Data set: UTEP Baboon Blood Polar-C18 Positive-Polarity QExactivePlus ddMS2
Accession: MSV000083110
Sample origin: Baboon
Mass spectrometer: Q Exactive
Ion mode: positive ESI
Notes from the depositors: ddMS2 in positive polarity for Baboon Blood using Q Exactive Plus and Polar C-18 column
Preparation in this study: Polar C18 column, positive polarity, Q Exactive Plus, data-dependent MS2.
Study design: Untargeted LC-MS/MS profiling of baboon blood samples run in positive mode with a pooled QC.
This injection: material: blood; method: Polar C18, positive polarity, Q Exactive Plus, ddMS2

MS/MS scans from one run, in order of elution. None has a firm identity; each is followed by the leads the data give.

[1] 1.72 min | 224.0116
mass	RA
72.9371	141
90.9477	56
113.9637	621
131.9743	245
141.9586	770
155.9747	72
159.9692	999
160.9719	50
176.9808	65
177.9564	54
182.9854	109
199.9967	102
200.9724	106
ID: Reads as inorganic or metal-containing ion.

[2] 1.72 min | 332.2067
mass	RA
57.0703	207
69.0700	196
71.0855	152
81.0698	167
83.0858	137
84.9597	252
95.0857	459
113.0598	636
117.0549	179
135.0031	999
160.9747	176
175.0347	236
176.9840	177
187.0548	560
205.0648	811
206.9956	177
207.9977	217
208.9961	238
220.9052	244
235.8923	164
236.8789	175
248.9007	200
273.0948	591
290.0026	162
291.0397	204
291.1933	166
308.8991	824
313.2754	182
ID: Small ions: 117.0549 C5H9O3+, 113.0598 C6H9O2+, 95.0857 C7H11+, 83.0858 C6H11+, 81.0698 C6H9+, 71.0855 C5H11+, 69.0700 C5H9+, 57.0703 C4H9+.

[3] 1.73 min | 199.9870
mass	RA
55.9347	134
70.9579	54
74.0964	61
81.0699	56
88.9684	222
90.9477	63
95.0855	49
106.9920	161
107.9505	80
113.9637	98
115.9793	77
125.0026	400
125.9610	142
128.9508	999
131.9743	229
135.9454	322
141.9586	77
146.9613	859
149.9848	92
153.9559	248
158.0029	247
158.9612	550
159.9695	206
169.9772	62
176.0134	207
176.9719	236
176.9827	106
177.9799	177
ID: Reads as iron adduct ion (FeC5H8N2O3+).

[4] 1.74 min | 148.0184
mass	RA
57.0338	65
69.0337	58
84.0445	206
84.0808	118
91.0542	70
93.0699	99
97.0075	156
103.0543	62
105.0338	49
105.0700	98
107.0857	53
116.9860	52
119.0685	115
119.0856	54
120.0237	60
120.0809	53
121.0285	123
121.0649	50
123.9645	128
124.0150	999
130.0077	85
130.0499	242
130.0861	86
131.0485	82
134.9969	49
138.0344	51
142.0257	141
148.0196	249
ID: Small ions: 69.0337 C4H5O+, 57.0338 C3H5O+.

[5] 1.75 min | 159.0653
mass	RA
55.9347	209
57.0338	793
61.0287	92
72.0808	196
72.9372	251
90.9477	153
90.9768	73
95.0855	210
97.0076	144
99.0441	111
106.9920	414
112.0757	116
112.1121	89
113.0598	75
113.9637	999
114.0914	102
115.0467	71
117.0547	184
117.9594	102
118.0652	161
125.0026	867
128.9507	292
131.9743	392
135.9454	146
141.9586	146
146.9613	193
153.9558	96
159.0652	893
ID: C7H11O4+; most likely C7H10O4 as [M+H]+. No structure assigned. Much of the strong signal is not assigned to this ion.

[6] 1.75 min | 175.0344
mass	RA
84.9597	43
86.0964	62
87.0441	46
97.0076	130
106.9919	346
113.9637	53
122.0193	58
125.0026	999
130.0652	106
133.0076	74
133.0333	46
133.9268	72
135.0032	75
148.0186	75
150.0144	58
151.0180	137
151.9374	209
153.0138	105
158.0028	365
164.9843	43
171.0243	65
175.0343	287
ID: No confident match or formula.

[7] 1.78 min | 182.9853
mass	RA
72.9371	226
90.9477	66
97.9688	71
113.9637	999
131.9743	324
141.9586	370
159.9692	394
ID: Reads as inorganic or metal-containing ion.

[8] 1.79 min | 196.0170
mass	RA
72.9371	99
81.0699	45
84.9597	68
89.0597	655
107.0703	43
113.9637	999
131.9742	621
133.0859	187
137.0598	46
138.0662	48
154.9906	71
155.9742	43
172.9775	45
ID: Reads as iron adduct ion (FeC6H10N3O+).

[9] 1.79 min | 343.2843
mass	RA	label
55.0546	187	C4H7+
57.0702	792	C4H9+
69.0700	546	C5H9+
71.0856	719	C5H11+
81.0699	463	C6H9+
83.0855	505	C6H11+
85.1011	346	C6H13+
93.0699	198	C7H9+
95.0856	541	C7H11+
97.0650	250	C6H9O+
97.1012	556	C7H13+
107.0857	238	C8H11+
109.1012	330	C8H13+
111.0804	202	C7H11O+
111.1171	269	C8H15+
121.1013	301	C9H13+
125.0962	247	C8H13O+
135.1170	433	C10H15+
139.1119	174	C9H15O+
149.1327	445	C11H17+ (loss of C9H22O4)
153.1275	192	C10H17O+ (loss of C10H22O3)
163.1480	238	C12H19+ (loss of C8H20O4)
177.1640	212	C13H21+ (loss of C7H18O4)
181.1587	193	C12H21O+ (loss of C8H18O3)
247.2422	704	C18H31+ (loss of C2H8O4)
265.2528	999	C18H33O+ (loss of C2H6O3)
266.2566	218
283.2631	170	C18H35O2+ (loss of C2H4O2)
ID: [M+H]+ of C20H38O4; a weak lead is 9-acetyloxyoctadecanoic acid, CCCCCCCCCC(CCCCCCCC(=O)O)OC(C)=O or something close to it.
Possible structures for C20H38O4 [M+H]+ (probability): 9-acetyloxyoctadecanoic acid, CCCCCCCCCC(CCCCCCCC(=O)O)OC(C)=O (0.05); 12-acetyloxyoctadecanoic acid, CCCCCCC(CCCCCCCCCCC(=O)O)OC(C)=O (0.05); 8-acetyloxyoctadecanoic acid, CCCCCCCCCCC(CCCCCCC(=O)O)OC(C)=O (0.05); 10-acetyloxyoctadecanoic acid, CCCCCCCCC(CCCCCCCCC(=O)O)OC(C)=O (0.03); other (0.82)

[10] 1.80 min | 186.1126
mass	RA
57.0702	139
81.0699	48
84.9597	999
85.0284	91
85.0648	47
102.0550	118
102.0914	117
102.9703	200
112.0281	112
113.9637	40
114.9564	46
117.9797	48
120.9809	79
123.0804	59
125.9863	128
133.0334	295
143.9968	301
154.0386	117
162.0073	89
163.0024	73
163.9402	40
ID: Ion formula probably C9H16NO3+. This spectrum alone may not be enough to confirm it. Much of the strong signal is not assigned to this ion.

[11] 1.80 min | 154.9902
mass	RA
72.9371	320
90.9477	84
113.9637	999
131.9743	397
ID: Reads as inorganic or metal-containing ion.

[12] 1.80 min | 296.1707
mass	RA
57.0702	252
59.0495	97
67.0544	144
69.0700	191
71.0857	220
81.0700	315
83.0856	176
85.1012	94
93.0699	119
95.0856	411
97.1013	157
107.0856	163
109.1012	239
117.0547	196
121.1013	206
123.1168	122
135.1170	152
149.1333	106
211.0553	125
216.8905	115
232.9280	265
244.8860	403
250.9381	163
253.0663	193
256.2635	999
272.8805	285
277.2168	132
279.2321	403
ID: Small ions: 117.0547 C5H9O3+, 97.1013 C7H13+, 95.0856 C7H11+, 93.0699 C7H9+, 85.1012 C6H13+, 83.0856 C6H11+, 81.0700 C6H9+, 71.0857 C5H11+, 69.0700 C5H9+, 67.0544 C5H7+, 59.0495 C3H7O+, 57.0702 C4H9+.

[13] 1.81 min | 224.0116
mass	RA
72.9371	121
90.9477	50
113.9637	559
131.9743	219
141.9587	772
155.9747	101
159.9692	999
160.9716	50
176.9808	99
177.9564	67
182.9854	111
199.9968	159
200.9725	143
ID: Reads as inorganic or metal-containing ion.

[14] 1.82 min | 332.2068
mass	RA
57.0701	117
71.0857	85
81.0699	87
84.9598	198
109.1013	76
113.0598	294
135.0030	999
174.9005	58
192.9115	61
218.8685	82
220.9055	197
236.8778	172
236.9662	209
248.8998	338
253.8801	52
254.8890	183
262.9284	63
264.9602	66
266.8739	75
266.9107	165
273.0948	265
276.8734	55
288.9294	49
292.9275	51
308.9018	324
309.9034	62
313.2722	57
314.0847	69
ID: Small ions: 113.0598 C6H9O2+, 109.1013 C8H13+, 81.0699 C6H9+, 71.0857 C5H11+, 57.0701 C4H9+.

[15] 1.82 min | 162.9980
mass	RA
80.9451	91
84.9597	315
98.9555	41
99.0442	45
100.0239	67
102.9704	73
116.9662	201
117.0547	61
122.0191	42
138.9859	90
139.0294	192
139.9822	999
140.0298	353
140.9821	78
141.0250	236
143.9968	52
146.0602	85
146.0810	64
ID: Reads as inorganic or metal-containing ion.
